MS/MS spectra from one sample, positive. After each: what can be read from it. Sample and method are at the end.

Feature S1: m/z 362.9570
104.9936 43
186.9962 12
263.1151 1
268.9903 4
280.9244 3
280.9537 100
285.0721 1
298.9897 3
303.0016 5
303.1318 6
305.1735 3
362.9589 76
Likely salt cluster ion: C2H11O9Na8+. Confidence 0.95. Observed at 0.4 min.

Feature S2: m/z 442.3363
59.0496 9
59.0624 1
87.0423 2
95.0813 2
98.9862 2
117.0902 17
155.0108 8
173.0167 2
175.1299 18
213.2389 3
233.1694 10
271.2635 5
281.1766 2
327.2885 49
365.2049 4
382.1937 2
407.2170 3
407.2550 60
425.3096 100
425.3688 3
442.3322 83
Neutral losses: NH3 to 425.3096. Low-mass fragments fit 59.0496 C3H7O+. Formula: undetermined. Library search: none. Observed at 1.9 min.

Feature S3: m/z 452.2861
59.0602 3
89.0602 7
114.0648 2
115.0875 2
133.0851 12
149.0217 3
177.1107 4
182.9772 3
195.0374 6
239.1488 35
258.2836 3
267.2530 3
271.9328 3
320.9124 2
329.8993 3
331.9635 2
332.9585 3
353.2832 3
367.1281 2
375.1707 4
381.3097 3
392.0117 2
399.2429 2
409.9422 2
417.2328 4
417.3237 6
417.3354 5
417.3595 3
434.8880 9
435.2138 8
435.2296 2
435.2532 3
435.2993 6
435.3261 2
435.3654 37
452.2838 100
Low-mass fragments fit 115.0875 C5H11N2O+, 114.0648 C4H8N3O+, 89.0602 C4H9O2+, 59.0602 C2H7N2+. Often a marker: 89.0602 (polyethylene glycol unit); isomers are possible. Formula: undetermined. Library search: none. Observed at 4.1 min.

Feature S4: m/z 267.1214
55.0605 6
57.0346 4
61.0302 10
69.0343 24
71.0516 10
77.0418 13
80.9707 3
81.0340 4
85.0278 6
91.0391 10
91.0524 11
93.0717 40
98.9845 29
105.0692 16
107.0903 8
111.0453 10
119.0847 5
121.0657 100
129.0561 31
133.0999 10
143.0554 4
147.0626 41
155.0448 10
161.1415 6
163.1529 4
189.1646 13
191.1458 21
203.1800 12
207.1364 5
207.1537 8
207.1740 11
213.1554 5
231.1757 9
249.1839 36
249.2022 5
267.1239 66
Neutral losses: C6H10O4 to 121.0657, C6H10O5 to 105.0692. Low-mass fragments fit 111.0453 C6H7O2+, 91.0391 C3H7O3+. Formula: undetermined. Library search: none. Observed at 0.6 min.

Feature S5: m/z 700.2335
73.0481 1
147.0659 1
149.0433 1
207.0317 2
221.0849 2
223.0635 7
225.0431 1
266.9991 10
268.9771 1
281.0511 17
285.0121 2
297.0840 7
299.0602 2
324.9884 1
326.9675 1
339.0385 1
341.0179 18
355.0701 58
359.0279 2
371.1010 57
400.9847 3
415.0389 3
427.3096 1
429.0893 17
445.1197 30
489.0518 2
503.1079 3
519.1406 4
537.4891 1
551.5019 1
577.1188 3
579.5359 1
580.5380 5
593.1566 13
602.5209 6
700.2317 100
Formula: undetermined. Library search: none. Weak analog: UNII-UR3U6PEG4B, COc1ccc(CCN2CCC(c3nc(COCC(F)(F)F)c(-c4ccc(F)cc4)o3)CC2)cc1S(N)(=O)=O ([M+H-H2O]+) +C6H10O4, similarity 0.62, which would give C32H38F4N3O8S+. Observed at 6.9 min.

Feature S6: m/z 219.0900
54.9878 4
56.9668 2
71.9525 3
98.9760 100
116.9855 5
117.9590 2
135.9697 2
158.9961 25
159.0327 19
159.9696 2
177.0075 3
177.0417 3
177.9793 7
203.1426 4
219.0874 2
Likely metal adduct ion. Confidence 0.71. Observed at 1.7 min.

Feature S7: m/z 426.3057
59.0509 3
59.0628 2
87.0459 5
100.1127 3
101.0604 39 C5H9O2+
117.0938 3
145.0843 2
149.0249 2
159.0625 3
159.1014 5 C8H15O3+
175.1341 5 C9H19O3+
203.1295 2
217.1432 11 C11H21O4+
233.1773 4
239.1484 3
241.1572 2
247.1532 2
261.1783 4
275.1862 7
306.9444 2
349.2159 4
366.0305 3
366.2068 7
381.2262 2
391.2063 4
391.2501 2
391.3041 2
391.3333 3
391.3573 2
408.2552 3
408.2911 2
408.3211 5
409.2270 6
409.2802 100 C20H41O8+ loss of NH3
409.3522 3
426.3046 91 C20H44NO8+ precursor
Tentative composition C20H44NO8+. Confidence 0.57. Observed at 2.8 min.
Ranked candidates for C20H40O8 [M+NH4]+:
  CC(=O)OCC(C)OCC(C)OCC(C)OCC(C)OCC(C)OCC(C)O (in silico) 0.11
  other 0.89

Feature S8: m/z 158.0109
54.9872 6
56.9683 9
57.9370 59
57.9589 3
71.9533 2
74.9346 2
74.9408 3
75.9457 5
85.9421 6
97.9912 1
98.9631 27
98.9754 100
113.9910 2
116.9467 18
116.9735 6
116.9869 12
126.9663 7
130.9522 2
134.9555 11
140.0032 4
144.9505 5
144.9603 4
Likely inorganic or metal-containing ion. Confidence 0.80. Observed at 1.6 min.

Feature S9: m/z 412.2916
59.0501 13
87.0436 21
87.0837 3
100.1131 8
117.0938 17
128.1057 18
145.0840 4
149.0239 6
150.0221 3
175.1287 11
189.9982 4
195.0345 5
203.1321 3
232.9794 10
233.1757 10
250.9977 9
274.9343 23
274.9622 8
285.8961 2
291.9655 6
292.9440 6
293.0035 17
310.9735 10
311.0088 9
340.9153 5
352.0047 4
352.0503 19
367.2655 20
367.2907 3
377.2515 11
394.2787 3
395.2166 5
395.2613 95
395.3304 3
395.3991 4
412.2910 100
Low-mass fragments fit 100.1131 C6H14N+, 87.0436 C4H7O2+, 59.0501 C3H7O+. Tentative formulas, best first: C19H42NO8+ (score 0.49, explains 41%). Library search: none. Observed at 1.0 min.

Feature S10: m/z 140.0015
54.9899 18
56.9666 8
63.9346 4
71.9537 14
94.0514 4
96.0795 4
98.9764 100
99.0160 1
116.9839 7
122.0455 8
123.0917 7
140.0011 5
Likely inorganic or metal-containing ion. Confidence 0.80. Observed at 2.6 min.

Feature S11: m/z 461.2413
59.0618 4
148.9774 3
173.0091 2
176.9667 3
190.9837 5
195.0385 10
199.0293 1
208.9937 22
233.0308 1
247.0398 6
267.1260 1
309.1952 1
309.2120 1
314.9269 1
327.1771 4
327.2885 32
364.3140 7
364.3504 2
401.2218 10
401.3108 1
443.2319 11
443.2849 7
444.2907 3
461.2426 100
Neutral losses: H2O to 443.2319, C2H4O2 to 401.2218. Low-mass fragments fit 59.0618 C2H7N2+. Formula: undetermined. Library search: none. Observed at 3.3 min.

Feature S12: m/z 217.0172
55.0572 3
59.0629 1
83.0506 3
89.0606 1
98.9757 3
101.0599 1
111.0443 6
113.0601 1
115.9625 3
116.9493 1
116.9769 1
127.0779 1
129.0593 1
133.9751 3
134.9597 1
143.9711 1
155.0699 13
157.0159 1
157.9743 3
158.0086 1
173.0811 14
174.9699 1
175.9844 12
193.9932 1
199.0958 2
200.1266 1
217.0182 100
Low-mass fragments fit 83.0506 C5H7O+. Formula: undetermined. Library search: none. Observed at 6.8 min.

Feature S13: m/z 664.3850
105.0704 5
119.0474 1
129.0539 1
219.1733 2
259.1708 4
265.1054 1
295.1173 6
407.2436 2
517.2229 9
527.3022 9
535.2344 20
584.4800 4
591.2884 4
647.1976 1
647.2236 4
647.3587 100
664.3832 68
Neutral losses: NH3 to 647.3587. Formula: undetermined. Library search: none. Observed at 2.3 min.

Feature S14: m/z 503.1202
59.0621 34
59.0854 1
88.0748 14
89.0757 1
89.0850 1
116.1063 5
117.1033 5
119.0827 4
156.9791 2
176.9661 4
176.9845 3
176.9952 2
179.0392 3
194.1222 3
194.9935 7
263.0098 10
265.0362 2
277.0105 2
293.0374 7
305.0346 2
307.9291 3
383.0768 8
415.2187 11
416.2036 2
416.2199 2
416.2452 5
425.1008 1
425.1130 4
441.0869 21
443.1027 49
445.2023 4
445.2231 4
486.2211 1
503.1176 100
Neutral losses: C2H4O2 to 443.1027. Low-mass fragments fit 117.1033 C5H13N2O+, 88.0748 C4H10NO+. Formula: undetermined. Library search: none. Observed at 0.6 min.

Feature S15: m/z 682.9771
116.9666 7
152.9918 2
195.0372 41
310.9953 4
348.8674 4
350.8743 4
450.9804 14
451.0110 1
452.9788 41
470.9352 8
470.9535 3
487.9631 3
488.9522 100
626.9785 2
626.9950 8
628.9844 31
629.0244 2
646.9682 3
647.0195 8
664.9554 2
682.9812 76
Likely inorganic or metal-containing ion. Confidence 0.80. Observed at 6.5 min.

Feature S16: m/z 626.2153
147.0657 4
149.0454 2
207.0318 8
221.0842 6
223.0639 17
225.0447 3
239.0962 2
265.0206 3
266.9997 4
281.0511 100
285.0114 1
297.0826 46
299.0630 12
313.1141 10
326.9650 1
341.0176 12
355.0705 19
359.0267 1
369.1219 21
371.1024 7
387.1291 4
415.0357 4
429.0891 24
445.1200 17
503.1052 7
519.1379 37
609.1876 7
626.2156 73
Formula: undetermined. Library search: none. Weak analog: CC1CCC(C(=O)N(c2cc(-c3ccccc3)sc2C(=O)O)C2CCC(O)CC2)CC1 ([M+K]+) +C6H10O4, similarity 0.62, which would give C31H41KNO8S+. Observed at 6.1 min.

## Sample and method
Source: Homo sapiens
This injection: method: positive mode; material: lipid standards; run type: standard
Dataset: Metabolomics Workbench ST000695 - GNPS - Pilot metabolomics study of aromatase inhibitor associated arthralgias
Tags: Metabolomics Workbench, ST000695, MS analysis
